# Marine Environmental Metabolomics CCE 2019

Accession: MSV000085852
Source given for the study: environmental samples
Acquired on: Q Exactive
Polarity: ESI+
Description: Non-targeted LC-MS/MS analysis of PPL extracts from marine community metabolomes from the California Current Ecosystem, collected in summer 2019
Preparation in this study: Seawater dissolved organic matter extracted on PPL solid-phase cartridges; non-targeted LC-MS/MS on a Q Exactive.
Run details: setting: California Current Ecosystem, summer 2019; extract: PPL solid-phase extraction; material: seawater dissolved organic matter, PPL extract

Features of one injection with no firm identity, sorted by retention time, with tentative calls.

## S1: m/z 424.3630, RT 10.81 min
{"mz": 89.060, "i": 100}
{"mz": 239.149, "i": 70} [C10H23O6+]
{"mz": 133.086, "i": 68}
{"mz": 85.102, "i": 12} [C6H13+]
{"mz": 121.102, "i": 10} [C9H13+]
{"mz": 177.112, "i": 9}
{"mz": 107.086, "i": 8} [C8H11+]
{"mz": 81.070, "i": 8} [C6H9+]
{"mz": 185.132, "i": 7}
{"mz": 171.117, "i": 7} [C13H15+]
{"mz": 157.101, "i": 7}
{"mz": 105.070, "i": 7} [C8H9+]
{"mz": 95.086, "i": 7} [C7H11+]
{"mz": 83.050, "i": 6} [C5H7O+]
{"mz": 151.096, "i": 6} [C6H15O4+]
{"mz": 119.086, "i": 6} [C9H11+]
{"mz": 109.102, "i": 6} [C8H13+]
{"mz": 173.133, "i": 6} [C13H17+]
Interpretation: [M+NH4]+ of C22H46O6; probably Laureth-5, CCCCCCCCCCCCOCCOCCOCCOCCOCCO or a near isomer. Class: Organooxygen compounds. Confidence 0.74.
Structure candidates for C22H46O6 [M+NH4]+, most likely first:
  Laureth-5, CCCCCCCCCCCCOCCOCCOCCOCCOCCO (0.74)
  not listed (0.26)

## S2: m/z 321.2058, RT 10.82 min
{"mz": 233.154, "i": 100} [C15H21O2+ (loss of C4H8O2)]
{"mz": 81.071, "i": 86} [C6H9+]
{"mz": 109.065, "i": 34} [C7H9O+]
{"mz": 303.233, "i": 32}
{"mz": 289.181, "i": 19} [C18H25O3+ (loss of CH4O)]
{"mz": 75.045, "i": 19} [C3H7O2+]
{"mz": 133.102, "i": 18} [C10H13+]
{"mz": 107.086, "i": 18} [C8H11+]
{"mz": 121.102, "i": 18} [C9H13+]
{"mz": 119.086, "i": 17} [C9H11+]
{"mz": 109.102, "i": 16} [C8H13+]
{"mz": 95.086, "i": 15} [C7H11+]
{"mz": 123.117, "i": 15} [C9H15+]
{"mz": 93.070, "i": 14} [C7H9+]
{"mz": 289.216, "i": 14}
{"mz": 135.081, "i": 13} [C9H11O+]
{"mz": 205.123, "i": 13} [C13H17O2+]
{"mz": 159.117, "i": 13} [C12H15+]
Interpretation: Ion C19H29O4+, likely [M+H]+ of C19H28O4; structure open. Confidence 0.84.

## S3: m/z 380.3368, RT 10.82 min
{"mz": 89.060, "i": 100}
{"mz": 195.123, "i": 77} [C8H19O5+]
{"mz": 133.086, "i": 43}
{"mz": 85.102, "i": 22} [C6H13+]
{"mz": 363.312, "i": 18} [C20H43O5+ (loss of NH3)]
{"mz": 151.097, "i": 9} [C6H15O4+]
{"mz": 121.102, "i": 9} [C9H13+]
{"mz": 95.086, "i": 7} [C7H11+]
{"mz": 348.204, "i": 7}
{"mz": 81.070, "i": 7} [C6H9+]
{"mz": 177.112, "i": 6}
{"mz": 111.117, "i": 6} [C8H15+]
{"mz": 114.017, "i": 6}
{"mz": 160.113, "i": 6}
{"mz": 161.096, "i": 6}
{"mz": 217.162, "i": 5}
{"mz": 117.091, "i": 5} [C6H13O2+]
{"mz": 221.196, "i": 5}
Interpretation: [M+NH4]+ of C20H42O5; probably 3,6,9,12-Tetraoxatetracosan-1-ol, CCCCCCCCCCCCOCCOCCOCCOCCO or a near isomer. Class: Organooxygen compounds. Confidence 0.80.
Structure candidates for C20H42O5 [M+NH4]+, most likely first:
  3,6,9,12-Tetraoxatetracosan-1-ol, CCCCCCCCCCCCOCCOCCOCCOCCO (0.80)
  2-[2-[2-[2-(3-methylundecoxy)ethoxy]ethoxy]ethoxy]ethanol, CCCCCCCCC(C)CCOCCOCCOCCOCCO (0.06)
  not listed (0.14)

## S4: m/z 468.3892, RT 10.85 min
{"mz": 89.060, "i": 100}
{"mz": 133.086, "i": 48}
{"mz": 451.363, "i": 17} [C24H51O7+ (loss of NH3)]
{"mz": 85.102, "i": 17} [C6H13+]
{"mz": 177.112, "i": 13}
{"mz": 283.175, "i": 11} [C12H27O7+]
{"mz": 257.247, "i": 7} [C16H33O2+]
{"mz": 97.102, "i": 4}
{"mz": 117.091, "i": 3}
{"mz": 87.045, "i": 3}
{"mz": 301.273, "i": 3}
{"mz": 111.117, "i": 3}
{"mz": 195.123, "i": 2}
Interpretation: Ion C24H54NO7+, likely [M+NH4]+ of C24H50O7; structure open. Class: Organooxygen compounds. Confidence 0.82.
Structure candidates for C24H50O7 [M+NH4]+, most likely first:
  Hexaethylene glycol monododecyl ether, CCCCCCCCCCCCOCCOCCOCCOCCOCCOCCO (0.38)
  CCCCCCCCCCC(C)OCCOCCOCCOCCOCCOCCO (in silico) (0.05)
  not listed (0.57)

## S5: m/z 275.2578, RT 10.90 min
{"mz": 89.060, "i": 100}
{"mz": 107.071, "i": 59} [C4H11O3+]
{"mz": 85.102, "i": 31} [C6H13+]
{"mz": 179.086, "i": 6}
{"mz": 165.069, "i": 6}
{"mz": 194.109, "i": 6}
{"mz": 257.190, "i": 3}
{"mz": 173.134, "i": 3}
{"mz": 193.101, "i": 3}
{"mz": 215.179, "i": 2}
{"mz": 93.070, "i": 2}
{"mz": 217.160, "i": 2}
{"mz": 119.086, "i": 2}
{"mz": 123.117, "i": 2}
Interpretation: Tentatively 2-(2-dodecoxyethoxy)ethanol, CCCCCCCCCCCCOCCOCCO or a related isomer (C16H34O3, [M+H]+). Class: Organooxygen compounds. Confidence 0.57.
Structure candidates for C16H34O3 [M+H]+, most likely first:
  2-(2-dodecoxyethoxy)ethanol, CCCCCCCCCCCCOCCOCCO (0.57)
  not listed (0.43)

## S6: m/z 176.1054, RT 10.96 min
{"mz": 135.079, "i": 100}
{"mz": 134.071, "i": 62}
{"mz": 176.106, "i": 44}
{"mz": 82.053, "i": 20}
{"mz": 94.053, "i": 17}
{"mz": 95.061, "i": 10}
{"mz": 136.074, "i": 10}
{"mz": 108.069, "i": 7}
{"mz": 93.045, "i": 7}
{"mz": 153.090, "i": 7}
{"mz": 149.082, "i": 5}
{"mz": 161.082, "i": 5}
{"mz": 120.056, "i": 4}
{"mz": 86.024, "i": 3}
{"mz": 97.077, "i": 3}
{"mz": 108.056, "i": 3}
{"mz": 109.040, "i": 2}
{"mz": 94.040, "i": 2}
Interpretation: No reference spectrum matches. Formula: undetermined. Fragments with one fitting formula: 134.071 C7H8N3+.

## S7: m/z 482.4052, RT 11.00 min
{"mz": 89.060, "i": 100}
{"mz": 133.086, "i": 63}
{"mz": 283.175, "i": 44} [C12H27O7+]
{"mz": 177.112, "i": 18}
{"mz": 195.123, "i": 4} [C8H19O5+]
{"mz": 239.149, "i": 3}
{"mz": 85.102, "i": 3}
{"mz": 85.077, "i": 2}
{"mz": 87.045, "i": 2}
Interpretation: Ion C25H56NO7+, likely [M+NH4]+ of C25H52O7; structure open. Confidence 0.88.
Structure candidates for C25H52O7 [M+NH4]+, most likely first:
  CCCCCCCCCCCCCOCCOCCOCCOCCOCCOCCO (0.27)
  CCCCCCCCCCCC(C)OCCOCCOCCOCCOCCOCCO (in silico) (0.08)
  not listed (0.65)

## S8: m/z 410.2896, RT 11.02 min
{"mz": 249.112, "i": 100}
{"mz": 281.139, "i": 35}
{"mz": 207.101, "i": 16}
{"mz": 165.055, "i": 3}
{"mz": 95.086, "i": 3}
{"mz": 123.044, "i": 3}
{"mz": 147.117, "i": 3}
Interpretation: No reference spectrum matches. Candidate ion formulas, none certain: C23H40NO5+ (52% of fragment height).

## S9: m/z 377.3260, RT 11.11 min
{"mz": 89.060, "i": 100}
{"mz": 133.086, "i": 30}
{"mz": 195.122, "i": 19} [C8H19O5+]
{"mz": 85.102, "i": 13} [C6H13+]
{"mz": 151.097, "i": 8} [C6H15O4+]
{"mz": 177.112, "i": 7}
{"mz": 95.086, "i": 6} [C7H11+]
{"mz": 377.326, "i": 5} [C21H45O5+ precursor]
{"mz": 97.102, "i": 5} [C7H13+]
{"mz": 107.070, "i": 4} [C4H11O3+]
{"mz": 105.070, "i": 4}
{"mz": 83.086, "i": 3}
{"mz": 81.070, "i": 3}
{"mz": 299.127, "i": 3}
Interpretation: Tentatively 2-[2-[2-(2-tridecoxyethoxy)ethoxy]ethoxy]ethanol, CCCCCCCCCCCCCOCCOCCOCCOCCO or a related isomer (C21H44O5, [M+H]+). Confidence 0.62.
Structure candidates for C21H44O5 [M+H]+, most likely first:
  2-[2-[2-(2-tridecoxyethoxy)ethoxy]ethoxy]ethanol, CCCCCCCCCCCCCOCCOCCOCCOCCO (0.62)
  not listed (0.38)

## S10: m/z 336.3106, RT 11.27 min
{"mz": 89.060, "i": 100}
{"mz": 151.097, "i": 64} [C6H15O4+]
{"mz": 133.086, "i": 29}
{"mz": 319.283, "i": 18}
{"mz": 85.102, "i": 16} [C6H13+]
{"mz": 95.086, "i": 10} [C7H11+]
{"mz": 109.101, "i": 9} [C8H13+]
{"mz": 81.070, "i": 8} [C6H9+]
{"mz": 83.086, "i": 8} [C6H11+]
{"mz": 107.071, "i": 5} [C4H11O3+]
{"mz": 123.117, "i": 5} [C9H15+]
{"mz": 111.117, "i": 5} [C8H15+]
{"mz": 121.102, "i": 4} [C9H13+]
{"mz": 97.102, "i": 4}
{"mz": 133.101, "i": 4}
{"mz": 93.070, "i": 3}
{"mz": 105.071, "i": 2}
{"mz": 107.086, "i": 2}
Interpretation: [M+NH4]+ of C18H38O4; probably Triethylene Glycol Monododecyl Ether, CCCCCCCCCCCCOCCOCCOCCO or a near isomer. Confidence 0.77.
Structure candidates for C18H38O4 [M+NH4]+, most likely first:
  Triethylene Glycol Monododecyl Ether, CCCCCCCCCCCCOCCOCCOCCO (0.77)
  2-[2-[2-(3-methylundecoxy)ethoxy]ethoxy]ethanol, CCCCCCCCC(C)CCOCCOCCOCCO (0.03)
  not listed (0.20)

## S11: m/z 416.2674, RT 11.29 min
{"mz": 89.060, "i": 100} [C4H9O2+]
{"mz": 151.097, "i": 84} [C6H15O4+]
{"mz": 319.284, "i": 68} [C18H39O4+ (loss of H3NO3S)]
{"mz": 133.086, "i": 32} [C6H13O3+]
{"mz": 85.102, "i": 15} [C6H13+]
{"mz": 107.071, "i": 5} [C4H11O3+]
{"mz": 257.248, "i": 3}
Interpretation: [M+NH4]+ of C18H38O7S; probably 2-[2-(2-dodecoxyethoxy)ethoxy]ethyl hydrogen sulfate, CCCCCCCCCCCCOCCOCCOCCOS(=O)(=O)O or a near isomer. Class: Organic sulfuric acids and derivatives. Confidence 0.70.
Structure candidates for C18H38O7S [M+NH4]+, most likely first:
  2-[2-(2-dodecoxyethoxy)ethoxy]ethyl hydrogen sulfate, CCCCCCCCCCCCOCCOCCOCCOS(=O)(=O)O (0.70)
  not listed (0.30)

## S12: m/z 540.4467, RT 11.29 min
{"mz": 89.060, "i": 100}
{"mz": 133.086, "i": 59}
{"mz": 177.112, "i": 18}
{"mz": 85.102, "i": 13} [C6H13+]
{"mz": 327.202, "i": 12} [C14H31O8+]
{"mz": 523.421, "i": 11} [C28H59O8+ (loss of NH3)]
{"mz": 97.102, "i": 8} [C7H13+]
{"mz": 285.279, "i": 7} [C18H37O2+]
{"mz": 117.091, "i": 6} [C6H13O2+]
{"mz": 329.305, "i": 5}
{"mz": 83.086, "i": 5} [C6H11+]
{"mz": 87.045, "i": 4}
{"mz": 111.118, "i": 3}
{"mz": 221.139, "i": 3}
{"mz": 352.234, "i": 3}
{"mz": 91.948, "i": 3}
{"mz": 95.086, "i": 2}
Interpretation: Tentatively CCCCCCCCCCCCCCOCCOCCOCCOCCOCCOCCOCCO or a related isomer (C28H58O8, [M+NH4]+). Class: Organooxygen compounds. Confidence 0.52.
Structure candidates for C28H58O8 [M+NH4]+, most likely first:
  CCCCCCCCCCCCCCOCCOCCOCCOCCOCCOCCOCCO (0.52)
  not listed (0.48)

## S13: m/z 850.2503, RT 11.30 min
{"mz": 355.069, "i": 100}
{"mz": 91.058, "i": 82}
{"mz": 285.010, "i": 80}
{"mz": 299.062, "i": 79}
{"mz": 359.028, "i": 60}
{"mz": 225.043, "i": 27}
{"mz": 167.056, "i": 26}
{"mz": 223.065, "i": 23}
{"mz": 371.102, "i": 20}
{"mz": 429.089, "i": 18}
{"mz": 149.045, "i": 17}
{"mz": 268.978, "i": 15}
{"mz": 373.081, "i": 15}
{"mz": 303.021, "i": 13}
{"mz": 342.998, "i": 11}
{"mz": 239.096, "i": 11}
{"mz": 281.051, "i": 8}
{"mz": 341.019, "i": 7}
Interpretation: Likely siloxane background ion. Confidence 0.95.

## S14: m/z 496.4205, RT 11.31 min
{"mz": 89.060, "i": 100}
{"mz": 133.086, "i": 54}
{"mz": 479.397, "i": 17} [C26H55O7+ (loss of NH3)]
{"mz": 85.102, "i": 16} [C6H13+]
{"mz": 177.112, "i": 13}
{"mz": 283.175, "i": 13}
{"mz": 285.278, "i": 6}
{"mz": 97.102, "i": 6} [C7H13+]
{"mz": 239.150, "i": 4}
{"mz": 83.086, "i": 4}
{"mz": 117.091, "i": 4}
{"mz": 111.117, "i": 3}
{"mz": 329.305, "i": 3}
{"mz": 195.123, "i": 3}
{"mz": 151.098, "i": 2}
{"mz": 87.045, "i": 2}
Interpretation: Tentatively 3,6,9,12,15,18-Hexaoxadotriacontan-1-ol, CCCCCCCCCCCCCCOCCOCCOCCOCCOCCOCCO or a related isomer (C26H54O7, [M+NH4]+). Class: Organooxygen compounds. Confidence 0.59.
Structure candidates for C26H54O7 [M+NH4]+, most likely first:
  3,6,9,12,15,18-Hexaoxadotriacontan-1-ol, CCCCCCCCCCCCCCOCCOCCOCCOCCOCCOCCO (0.59)
  not listed (0.41)

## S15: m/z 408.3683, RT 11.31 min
{"mz": 89.060, "i": 100}
{"mz": 133.086, "i": 42}
{"mz": 195.123, "i": 37} [C8H19O5+]
{"mz": 391.342, "i": 33} [C22H47O5+ (loss of NH3)]
{"mz": 85.102, "i": 15} [C6H13+]
{"mz": 177.112, "i": 9}
{"mz": 151.097, "i": 7} [C6H15O4+]
{"mz": 107.071, "i": 6} [C4H11O3+]
{"mz": 97.102, "i": 3}
{"mz": 285.279, "i": 3}
{"mz": 83.086, "i": 3}
Interpretation: Tentatively 2-[2-[2-(2-tetradecoxyethoxy)ethoxy]ethoxy]ethanol, CCCCCCCCCCCCCCOCCOCCOCCOCCO or a related isomer (C22H46O5, [M+NH4]+). Class: Organooxygen compounds. Confidence 0.69.
Structure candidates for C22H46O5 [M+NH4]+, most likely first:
  2-[2-[2-(2-tetradecoxyethoxy)ethoxy]ethoxy]ethanol, CCCCCCCCCCCCCCOCCOCCOCCOCCO (0.69)
  not listed (0.31)

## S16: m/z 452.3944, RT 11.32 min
{"mz": 89.060, "i": 100}
{"mz": 133.086, "i": 54}
{"mz": 435.368, "i": 20} [C24H51O6+ (loss of NH3)]
{"mz": 239.149, "i": 19} [C10H23O6+]
{"mz": 85.102, "i": 15} [C6H13+]
{"mz": 177.112, "i": 9}
{"mz": 151.097, "i": 5} [C6H15O4+]
{"mz": 97.102, "i": 5} [C7H13+]
{"mz": 83.086, "i": 4}
{"mz": 285.279, "i": 3}
{"mz": 111.117, "i": 3}
{"mz": 107.071, "i": 3}
{"mz": 195.122, "i": 3}
{"mz": 117.091, "i": 2}
Interpretation: [M+NH4]+ of C24H50O6; probably CCCCCCCCCCCCCCOCCOCCOCCOCCOCCO or a near isomer. Class: Organooxygen compounds. Confidence 0.73.
Structure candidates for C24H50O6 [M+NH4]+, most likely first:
  CCCCCCCCCCCCCCOCCOCCOCCOCCOCCO (0.73)
  not listed (0.27)

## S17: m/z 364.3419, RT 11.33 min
{"mz": 89.060, "i": 100}
{"mz": 151.097, "i": 71} [C6H15O4+]
{"mz": 133.086, "i": 31}
{"mz": 347.316, "i": 19} [C20H43O4+ (loss of NH3)]
{"mz": 85.102, "i": 14} [C6H13+]
{"mz": 107.071, "i": 5} [C4H11O3+]
{"mz": 97.102, "i": 3}
{"mz": 83.086, "i": 2}
Interpretation: Tentatively 2-[2-(2-tetradecoxyethoxy)ethoxy]ethanol, CCCCCCCCCCCCCCOCCOCCOCCO or a related isomer (C20H42O4, [M+NH4]+). Class: Organooxygen compounds. Confidence 0.61.
Structure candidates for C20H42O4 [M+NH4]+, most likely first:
  2-[2-(2-tetradecoxyethoxy)ethoxy]ethanol, CCCCCCCCCCCCCCOCCOCCOCCO (0.61)
  not listed (0.39)

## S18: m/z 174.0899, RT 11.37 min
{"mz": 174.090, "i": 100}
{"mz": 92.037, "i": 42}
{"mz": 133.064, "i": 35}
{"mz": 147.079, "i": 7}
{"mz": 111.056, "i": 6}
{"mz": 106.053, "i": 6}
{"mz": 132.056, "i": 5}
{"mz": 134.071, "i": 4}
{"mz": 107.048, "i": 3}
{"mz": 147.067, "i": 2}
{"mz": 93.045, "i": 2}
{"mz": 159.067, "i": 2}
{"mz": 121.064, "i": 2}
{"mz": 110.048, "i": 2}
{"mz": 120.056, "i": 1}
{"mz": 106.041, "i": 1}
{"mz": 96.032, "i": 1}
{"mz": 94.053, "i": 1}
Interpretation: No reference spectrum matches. Formula: undetermined. Precursor loses HCN to 147.079. Fragments with one fitting formula: 134.071 C7H8N3+, 132.056 C7H6N3+.

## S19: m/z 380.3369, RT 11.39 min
{"mz": 89.060, "i": 100}
{"mz": 133.086, "i": 43}
{"mz": 363.310, "i": 41} [C20H43O5+ (loss of NH3)]
{"mz": 195.123, "i": 36} [C8H19O5+]
{"mz": 85.102, "i": 15} [C6H13+]
{"mz": 177.112, "i": 9}
{"mz": 151.096, "i": 7} [C6H15O4+]
{"mz": 257.248, "i": 4}
{"mz": 107.071, "i": 4} [C4H11O3+]
{"mz": 97.102, "i": 3}
{"mz": 111.117, "i": 3}
{"mz": 339.160, "i": 2}
Interpretation: [M+NH4]+ of C20H42O5; probably 3,6,9,12-Tetraoxatetracosan-1-ol, CCCCCCCCCCCCOCCOCCOCCOCCO or a near isomer. Class: Organooxygen compounds. Confidence 0.83.
Structure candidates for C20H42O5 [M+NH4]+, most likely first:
  3,6,9,12-Tetraoxatetracosan-1-ol, CCCCCCCCCCCCOCCOCCOCCOCCO (0.83)
  2-[2-[2-[2-(3-methylundecoxy)ethoxy]ethoxy]ethoxy]ethanol, CCCCCCCCC(C)CCOCCOCCOCCOCCO (0.06)
  not listed (0.11)

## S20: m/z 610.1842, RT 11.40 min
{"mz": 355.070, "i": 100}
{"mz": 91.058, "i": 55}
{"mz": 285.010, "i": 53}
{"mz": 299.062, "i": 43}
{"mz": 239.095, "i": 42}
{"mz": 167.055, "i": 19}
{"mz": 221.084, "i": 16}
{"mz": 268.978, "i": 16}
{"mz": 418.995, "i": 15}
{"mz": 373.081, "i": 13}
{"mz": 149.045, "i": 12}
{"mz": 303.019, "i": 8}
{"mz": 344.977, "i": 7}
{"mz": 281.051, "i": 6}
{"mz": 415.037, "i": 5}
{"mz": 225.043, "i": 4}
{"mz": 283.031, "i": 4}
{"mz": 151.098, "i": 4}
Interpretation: Likely siloxane background ion. Confidence 0.95.

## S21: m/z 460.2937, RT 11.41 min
{"mz": 89.060, "i": 100} [C4H9O2+]
{"mz": 363.311, "i": 76} [C20H43O5+ (loss of H3NO3S)]
{"mz": 133.086, "i": 40} [C6H13O3+]
{"mz": 195.123, "i": 35} [C8H19O5+]
{"mz": 85.102, "i": 14} [C6H13+]
{"mz": 177.112, "i": 9} [C8H17O4+]
{"mz": 151.097, "i": 6} [C6H15O4+]
{"mz": 107.071, "i": 5} [C4H11O3+]
{"mz": 257.247, "i": 4}
{"mz": 97.102, "i": 3}
Interpretation: [M+NH4]+ of C20H42O8S; probably CCCCCCCCCCCCOCCOCCOCCOCCOS(=O)(=O)O or a near isomer. Class: Organic sulfuric acids and derivatives. Confidence 0.75.
Structure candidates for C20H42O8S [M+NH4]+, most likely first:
  CCCCCCCCCCCCOCCOCCOCCOCCOS(=O)(=O)O (0.75)
  not listed (0.25)

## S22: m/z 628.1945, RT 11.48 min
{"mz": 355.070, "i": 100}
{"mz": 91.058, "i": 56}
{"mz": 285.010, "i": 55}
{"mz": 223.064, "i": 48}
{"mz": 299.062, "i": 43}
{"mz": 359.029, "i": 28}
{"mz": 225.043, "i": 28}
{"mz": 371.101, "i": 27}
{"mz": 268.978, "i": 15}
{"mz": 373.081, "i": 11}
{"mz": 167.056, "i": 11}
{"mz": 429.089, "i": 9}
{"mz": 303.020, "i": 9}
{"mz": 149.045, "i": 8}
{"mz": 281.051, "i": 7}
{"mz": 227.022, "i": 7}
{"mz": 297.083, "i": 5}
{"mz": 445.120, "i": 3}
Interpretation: Likely siloxane background ion. Confidence 0.95.

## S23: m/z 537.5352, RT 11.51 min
{"mz": 282.279, "i": 100} [C18H36NO+]
{"mz": 281.295, "i": 27} [C18H37N2+]
{"mz": 299.306, "i": 13} [C18H39N2O+]
{"mz": 537.536, "i": 4} [C34H69N2O2+ precursor]
Interpretation: [M+H]+ of C34H68N2O2; probably N-[2-(hexadecanoylamino)ethyl]hexadecanamide, CCCCCCCCCCCCCCCC(=O)NCCNC(=O)CCCCCCCCCCCCCCC or a near isomer. Class: Fatty Acyls. Confidence 0.73.
Structure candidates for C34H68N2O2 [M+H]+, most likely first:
  N-[2-(hexadecanoylamino)ethyl]hexadecanamide, CCCCCCCCCCCCCCCC(=O)NCCNC(=O)CCCCCCCCCCCCCCC (0.73)
  2-hexyl-N-[2-(2-hexyldecanoylamino)ethyl]decanamide, CCCCCCCCC(CCCCCC)C(=O)NCCNC(=O)C(CCCCCC)CCCCCCCC (0.04)
  not listed (0.23)

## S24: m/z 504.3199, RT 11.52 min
{"mz": 407.337, "i": 100} [C22H47O6+ (loss of H3NO3S)]
{"mz": 89.060, "i": 79} [C4H9O2+]
{"mz": 133.086, "i": 49} [C6H13O3+]
{"mz": 239.149, "i": 24} [C10H23O6+]
{"mz": 85.102, "i": 11} [C6H13+]
{"mz": 177.112, "i": 11} [C8H17O4+]
{"mz": 257.248, "i": 8} [C16H33O2+]
{"mz": 151.097, "i": 5} [C6H15O4+]
{"mz": 97.102, "i": 3}
{"mz": 424.364, "i": 3}
{"mz": 301.273, "i": 3}
{"mz": 111.117, "i": 3}
{"mz": 363.310, "i": 2}
{"mz": 195.123, "i": 2}
{"mz": 221.138, "i": 2}
Interpretation: [M+NH4]+ of C22H46O9S; probably C12-alkyl-5-ethoxy-sulfate, CCCCCCCCCCCCOCCOCCOCCOCCOCCOS(=O)(=O)O or a near isomer. Class: Organic sulfuric acids and derivatives. Confidence 0.74.
Structure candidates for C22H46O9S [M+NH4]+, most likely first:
  C12-alkyl-5-ethoxy-sulfate, CCCCCCCCCCCCOCCOCCOCCOCCOCCOS(=O)(=O)O (0.74)
  not listed (0.26)

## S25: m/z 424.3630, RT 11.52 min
{"mz": 89.060, "i": 100}
{"mz": 133.086, "i": 56}
{"mz": 407.336, "i": 33}
{"mz": 239.149, "i": 24} [C10H23O6+]
{"mz": 85.102, "i": 17} [C6H13+]
{"mz": 177.112, "i": 12}
{"mz": 195.123, "i": 6} [C8H19O5+]
{"mz": 257.248, "i": 6}
{"mz": 151.097, "i": 4} [C6H15O4+]
{"mz": 97.102, "i": 4}
{"mz": 83.087, "i": 2}
{"mz": 168.202, "i": 2}
{"mz": 107.071, "i": 2}
{"mz": 399.454, "i": 2}
Interpretation: [M+NH4]+ of C22H46O6; probably Laureth-5, CCCCCCCCCCCCOCCOCCOCCOCCOCCO or a near isomer. Class: Organooxygen compounds. Confidence 0.82.
Structure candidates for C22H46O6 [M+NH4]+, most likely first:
  Laureth-5, CCCCCCCCCCCCOCCOCCOCCOCCOCCO (0.82)
  not listed (0.18)
